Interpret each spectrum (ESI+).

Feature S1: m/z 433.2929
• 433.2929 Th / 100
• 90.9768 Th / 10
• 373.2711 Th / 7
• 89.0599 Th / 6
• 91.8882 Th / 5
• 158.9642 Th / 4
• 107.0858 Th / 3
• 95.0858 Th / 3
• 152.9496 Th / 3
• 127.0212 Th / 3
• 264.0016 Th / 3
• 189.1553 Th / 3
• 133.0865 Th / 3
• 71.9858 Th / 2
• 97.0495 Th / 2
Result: Precursor loses C2H4O2 to 373.2711. Small ions: 133.0865 C6H13O3+, 107.0858 C8H11+, 95.0858 C7H11+, 89.0599 C4H9O2+. Commonly read as 133.0865 (polyethylene glycol unit), 89.0599 (polyethylene glycol unit), though other structures fit. RT = 6.4 min

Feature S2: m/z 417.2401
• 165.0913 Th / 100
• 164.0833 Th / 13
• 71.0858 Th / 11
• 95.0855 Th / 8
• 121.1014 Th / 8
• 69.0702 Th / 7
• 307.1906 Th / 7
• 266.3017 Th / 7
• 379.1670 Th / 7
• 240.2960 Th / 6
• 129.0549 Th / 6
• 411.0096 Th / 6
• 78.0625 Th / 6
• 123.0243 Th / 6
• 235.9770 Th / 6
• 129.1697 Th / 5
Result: Best ion formula, uncertain: C23H38KO4+. This ion alone may not settle the call. (p = 0.62). RT = 6.5 min.
Assigned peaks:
307.1906 C18H27O4+
165.0913 C10H13O2+
164.0833 C10H12O2+•
129.0549 C6H9O3+
121.1014 C9H13+
95.0855 C7H11+
71.0858 C5H11+
69.0702 C5H9+

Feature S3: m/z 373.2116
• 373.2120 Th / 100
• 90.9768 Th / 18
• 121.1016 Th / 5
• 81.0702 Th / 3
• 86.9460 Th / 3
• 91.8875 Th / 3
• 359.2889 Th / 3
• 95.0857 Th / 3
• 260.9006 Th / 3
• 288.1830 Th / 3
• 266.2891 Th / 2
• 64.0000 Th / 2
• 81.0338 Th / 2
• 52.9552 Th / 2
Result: Small ions: 121.1016 C9H13+, 95.0857 C7H11+, 81.0702 C6H9+, 81.0338 C5H5O+. RT = 6.5 min

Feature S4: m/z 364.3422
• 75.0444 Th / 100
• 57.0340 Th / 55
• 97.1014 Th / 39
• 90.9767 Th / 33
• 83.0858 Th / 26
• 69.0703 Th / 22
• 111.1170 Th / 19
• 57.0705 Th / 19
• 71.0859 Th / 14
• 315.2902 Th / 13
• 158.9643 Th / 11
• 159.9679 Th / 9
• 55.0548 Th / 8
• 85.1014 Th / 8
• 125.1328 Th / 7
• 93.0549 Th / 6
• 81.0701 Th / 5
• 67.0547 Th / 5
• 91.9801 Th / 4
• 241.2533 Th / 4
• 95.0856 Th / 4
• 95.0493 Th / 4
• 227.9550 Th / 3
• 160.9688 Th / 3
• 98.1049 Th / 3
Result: [M+NH4]+ of C20H42O4; a weak lead is 1-O-(2R-methoxy-hexadecyl)-glycerol, CCCCCCCCCCCCCCC(COCC(O)CO)OC or something close to it. (p = 0.51). RT = 6.5 min.
Assigned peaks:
315.2902 C19H39O3+
125.1328 C9H17+
111.1170 C8H15+
97.1014 C7H13+
93.0549 C3H9O3+
85.1014 C6H13+
83.0858 C6H11+
81.0701 C6H9+
75.0444 C3H7O2+
71.0859 C5H11+
69.0703 C5H9+
67.0547 C5H7+
57.0705 C4H9+
57.0340 C3H5O+
55.0548 C4H7+
Ranked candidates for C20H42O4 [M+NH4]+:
1-O-(2R-methoxy-hexadecyl)-glycerol, CCCCCCCCCCCCCCC(COCC(O)CO)OC: 51%
3-(1-methoxyhexadecoxy)propane-1,2-diol, CCCCCCCCCCCCCCCC(OC)OCC(O)CO: 6%
something else: 43%

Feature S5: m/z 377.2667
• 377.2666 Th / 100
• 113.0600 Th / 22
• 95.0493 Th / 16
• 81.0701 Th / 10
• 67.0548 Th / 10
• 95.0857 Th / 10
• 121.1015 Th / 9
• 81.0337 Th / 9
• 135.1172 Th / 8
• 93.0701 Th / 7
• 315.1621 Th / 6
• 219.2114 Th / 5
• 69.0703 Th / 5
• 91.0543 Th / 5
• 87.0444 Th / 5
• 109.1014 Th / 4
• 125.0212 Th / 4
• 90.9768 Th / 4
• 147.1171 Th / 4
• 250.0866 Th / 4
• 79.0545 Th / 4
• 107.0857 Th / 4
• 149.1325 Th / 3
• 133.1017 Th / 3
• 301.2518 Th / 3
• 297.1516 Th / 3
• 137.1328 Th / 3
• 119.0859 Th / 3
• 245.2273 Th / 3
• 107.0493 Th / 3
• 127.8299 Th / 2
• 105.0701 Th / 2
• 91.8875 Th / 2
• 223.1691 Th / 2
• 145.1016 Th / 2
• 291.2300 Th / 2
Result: C21H38NaO4+; most likely C21H38O4 as [M+Na]+. No structure assigned. (p = 0.82). RT = 6.6 min.
Assigned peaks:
377.2666 precursor
301.2518 C19H34NaO+
291.2300 C17H32NaO2+
245.2273 C18H29+
223.1691 C14H23O2+
219.2114 C16H27+
149.1325 C11H17+
147.1171 C11H15+
145.1016 C11H13+
137.1328 C10H17+
135.1172 C10H15+
133.1017 C10H13+
125.0212 C4H6NaO3+
121.1015 C9H13+
119.0859 C9H11+
113.0600 C6H9O2+
109.1014 C8H13+
107.0857 C8H11+
107.0493 C7H7O+
105.0701 C8H9+
95.0857 C7H11+
95.0493 C6H7O+
93.0701 C7H9+
91.0543 C7H7+
87.0444 C4H7O2+
81.0701 C6H9+
81.0337 C5H5O+
79.0545 C6H7+
69.0703 C5H9+
67.0548 C5H7+

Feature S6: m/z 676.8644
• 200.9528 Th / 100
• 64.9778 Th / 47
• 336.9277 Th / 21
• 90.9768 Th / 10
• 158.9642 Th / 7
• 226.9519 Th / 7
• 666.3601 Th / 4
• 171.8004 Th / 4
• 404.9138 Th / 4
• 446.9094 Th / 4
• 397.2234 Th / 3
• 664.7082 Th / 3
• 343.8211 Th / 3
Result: Reads as inorganic or metal-containing ion. (p = 0.80). RT = 6.6 min

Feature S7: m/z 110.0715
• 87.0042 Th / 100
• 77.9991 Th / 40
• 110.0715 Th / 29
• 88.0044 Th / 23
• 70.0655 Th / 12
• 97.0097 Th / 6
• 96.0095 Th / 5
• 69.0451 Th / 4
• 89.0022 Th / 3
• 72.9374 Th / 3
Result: The ion is C5H8N3+. A better scan would help confirm this. Much of the strong signal is not assigned to this ion. RT = 6.6 min

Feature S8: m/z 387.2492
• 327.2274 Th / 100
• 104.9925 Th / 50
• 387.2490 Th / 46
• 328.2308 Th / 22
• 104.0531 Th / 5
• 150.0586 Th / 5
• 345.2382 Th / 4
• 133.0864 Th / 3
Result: Precursor loses C2H4O2 to 327.2274. Candidate ion formulas, none certain: C19H35N2O6+ (64% of fragment height). The first would be C19H34N2O6 as [M+H]+. RT = 6.6 min

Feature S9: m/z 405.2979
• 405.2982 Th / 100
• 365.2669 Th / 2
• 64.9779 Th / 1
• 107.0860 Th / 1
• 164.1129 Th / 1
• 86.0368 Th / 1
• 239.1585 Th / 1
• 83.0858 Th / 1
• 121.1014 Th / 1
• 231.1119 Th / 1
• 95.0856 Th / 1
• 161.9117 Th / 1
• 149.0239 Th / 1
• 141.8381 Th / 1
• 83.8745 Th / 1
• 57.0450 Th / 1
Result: The ion is C23H42NaO4+. This ion alone may not settle the call. RT = 6.6 min

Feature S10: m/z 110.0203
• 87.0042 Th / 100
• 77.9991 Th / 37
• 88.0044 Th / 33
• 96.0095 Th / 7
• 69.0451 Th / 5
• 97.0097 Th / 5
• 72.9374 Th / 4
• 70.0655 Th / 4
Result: Likely magnesium adduct ion: MgC2H4N3O+. (p = 0.91). RT = 6.6 min

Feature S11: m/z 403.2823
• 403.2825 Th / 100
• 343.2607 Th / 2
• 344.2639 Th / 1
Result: Best ion formula, uncertain: C23H40NaO4+. A better scan would help confirm this. (p = 0.69). RT = 6.6 min.
Assigned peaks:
403.2825 precursor
343.2607 C21H36NaO2+
Ranked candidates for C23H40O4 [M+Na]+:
isopersin, CCCCCC=CCC=CCCCCCCCC(=O)CC(CO)OC(C)=O: 14%
COC(=O)CC(C)CCC1C(C)(OC(C)=O)CCC2C(C)(C)CCCC21C: 8%
something else: 78%

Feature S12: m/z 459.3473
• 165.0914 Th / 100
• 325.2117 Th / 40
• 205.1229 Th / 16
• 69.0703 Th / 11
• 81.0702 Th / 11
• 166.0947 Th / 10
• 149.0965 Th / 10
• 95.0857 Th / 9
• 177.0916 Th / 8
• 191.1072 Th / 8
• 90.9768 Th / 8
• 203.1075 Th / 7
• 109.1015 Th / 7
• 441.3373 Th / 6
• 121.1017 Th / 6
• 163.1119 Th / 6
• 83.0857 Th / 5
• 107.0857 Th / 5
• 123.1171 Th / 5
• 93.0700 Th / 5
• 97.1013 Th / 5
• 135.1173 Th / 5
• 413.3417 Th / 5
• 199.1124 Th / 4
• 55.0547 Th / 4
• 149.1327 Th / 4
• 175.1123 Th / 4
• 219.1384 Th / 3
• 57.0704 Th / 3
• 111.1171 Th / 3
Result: C29H47O4+; most likely C29H46O4 as [M+H]+. No structure assigned. (p = 0.71). RT = 6.6 min.
Assigned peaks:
441.3373 C29H45O3+
413.3417 C28H45O2+
205.1229 C13H17O2+
203.1075 C13H15O2+
191.1072 C12H15O2+
177.0916 C11H13O2+
165.0914 C10H13O2+
163.1119 C11H15O+
149.0965 C10H13O+
135.1173 C10H15+
123.1171 C9H15+
121.1017 C9H13+
109.1015 C8H13+
107.0857 C8H11+
97.1013 C7H13+
95.0857 C7H11+
93.0700 C7H9+
83.0857 C6H11+
81.0702 C6H9+
69.0703 C5H9+
Ranked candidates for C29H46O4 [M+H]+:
CC(=CCCC(C)CCCC(C)CCCC1(C)CCc2c(C)c(O)c(C)c(C)c2O1)C(=O)O (in silico): 14%
Cc1c(C)c2c(c(C=O)c1O)CCC(C)(C(=O)CCC(C)CCCC(C)CCCC(C)C)O2: 10%
something else: 76%

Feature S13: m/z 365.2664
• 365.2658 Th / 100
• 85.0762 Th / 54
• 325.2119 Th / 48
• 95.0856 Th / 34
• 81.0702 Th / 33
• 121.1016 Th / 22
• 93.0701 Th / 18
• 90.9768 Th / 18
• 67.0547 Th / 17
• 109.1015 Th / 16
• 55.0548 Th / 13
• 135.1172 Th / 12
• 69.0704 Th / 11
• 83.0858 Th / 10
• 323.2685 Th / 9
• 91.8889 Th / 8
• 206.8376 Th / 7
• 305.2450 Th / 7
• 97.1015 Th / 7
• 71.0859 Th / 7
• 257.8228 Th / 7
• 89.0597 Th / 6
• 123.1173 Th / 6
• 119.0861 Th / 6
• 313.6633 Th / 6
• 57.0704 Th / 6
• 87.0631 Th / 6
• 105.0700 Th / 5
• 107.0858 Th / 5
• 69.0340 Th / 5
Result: C20H38NaO4+; most likely C20H38O4 as [M+Na]+. No structure assigned. (p = 0.85). RT = 6.6 min.
Assigned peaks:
365.2658 precursor
305.2450 C18H34NaO2+
135.1172 C10H15+
123.1173 C9H15+
121.1016 C9H13+
119.0861 C9H11+
109.1015 C8H13+
107.0858 C8H11+
105.0700 C8H9+
97.1015 C7H13+
95.0856 C7H11+
93.0701 C7H9+
83.0858 C6H11+
81.0702 C6H9+
71.0859 C5H11+
69.0704 C5H9+
69.0340 C4H5O+
67.0547 C5H7+
57.0704 C4H9+
55.0548 C4H7+
Ranked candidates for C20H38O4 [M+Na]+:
12-acetyloxyoctadecanoic acid, CCCCCCC(CCCCCCCCCCC(=O)O)OC(C)=O: 13%
9-acetyloxyoctadecanoic acid, CCCCCCCCCC(CCCCCCCC(=O)O)OC(C)=O: 8%
8-acetyloxyoctadecanoic acid, CCCCCCCCCCC(CCCCCCC(=O)O)OC(C)=O: 5%
10-acetyloxyoctadecanoic acid, CCCCCCCCC(CCCCCCCCC(=O)O)OC(C)=O: 5%
something else: 69%

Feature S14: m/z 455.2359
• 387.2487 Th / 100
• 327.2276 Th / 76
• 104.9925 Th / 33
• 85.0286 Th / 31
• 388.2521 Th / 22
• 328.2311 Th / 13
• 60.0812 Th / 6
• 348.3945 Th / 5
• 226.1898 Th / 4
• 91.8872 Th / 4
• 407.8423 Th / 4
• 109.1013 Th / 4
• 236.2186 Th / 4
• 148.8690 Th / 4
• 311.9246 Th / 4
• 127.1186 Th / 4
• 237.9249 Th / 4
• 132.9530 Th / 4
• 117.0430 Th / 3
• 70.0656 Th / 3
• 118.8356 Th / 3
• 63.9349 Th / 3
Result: Small ions: 85.0286 C4H5O2+, 60.0812 C3H10N+. Commonly read as 85.0286 (the acylcarnitine marker), though other structures fit. RT = 6.6 min

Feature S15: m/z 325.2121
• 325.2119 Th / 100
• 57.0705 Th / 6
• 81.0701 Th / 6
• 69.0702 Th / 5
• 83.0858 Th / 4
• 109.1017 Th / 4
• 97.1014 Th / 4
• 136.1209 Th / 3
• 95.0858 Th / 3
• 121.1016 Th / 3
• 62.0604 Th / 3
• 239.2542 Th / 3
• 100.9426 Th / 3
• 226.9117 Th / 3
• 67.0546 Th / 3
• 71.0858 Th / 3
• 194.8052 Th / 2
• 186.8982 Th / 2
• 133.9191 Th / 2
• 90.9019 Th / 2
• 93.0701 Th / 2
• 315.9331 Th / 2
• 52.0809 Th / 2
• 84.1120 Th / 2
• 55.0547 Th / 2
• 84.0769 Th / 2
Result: Best ion formula, uncertain: C17H29N2O4+. (p = 0.57). RT = 6.6 min.
Assigned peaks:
325.2119 precursor
121.1016 C9H13+
109.1017 C8H13+
97.1014 C7H13+
95.0858 C7H11+
93.0701 C7H9+
83.0858 C6H11+
81.0701 C6H9+
71.0858 C5H11+
69.0702 C5H9+
67.0546 C5H7+
62.0604 C2H8NO+
57.0705 C4H9+
55.0547 C4H7+

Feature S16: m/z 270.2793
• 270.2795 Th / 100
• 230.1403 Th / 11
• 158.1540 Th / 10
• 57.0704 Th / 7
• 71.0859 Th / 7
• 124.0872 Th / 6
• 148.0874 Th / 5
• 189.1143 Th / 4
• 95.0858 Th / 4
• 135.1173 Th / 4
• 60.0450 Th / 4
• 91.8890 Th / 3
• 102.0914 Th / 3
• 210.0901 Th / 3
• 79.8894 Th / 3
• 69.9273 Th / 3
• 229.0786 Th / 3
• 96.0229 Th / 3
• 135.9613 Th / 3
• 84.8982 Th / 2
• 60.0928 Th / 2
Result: C17H36NO+; most likely C17H35NO as [M+H]+. No structure assigned. RT = 6.7 min

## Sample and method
Organism or sample type: Homo sapiens
Acquired on: Q Exactive
Sample metadata: extract: methanol-water (1:1); treatment: omnivore diet; method: Q Exactive, C18 reverse phase, positive mode; material: feces; material form: aqueous
Data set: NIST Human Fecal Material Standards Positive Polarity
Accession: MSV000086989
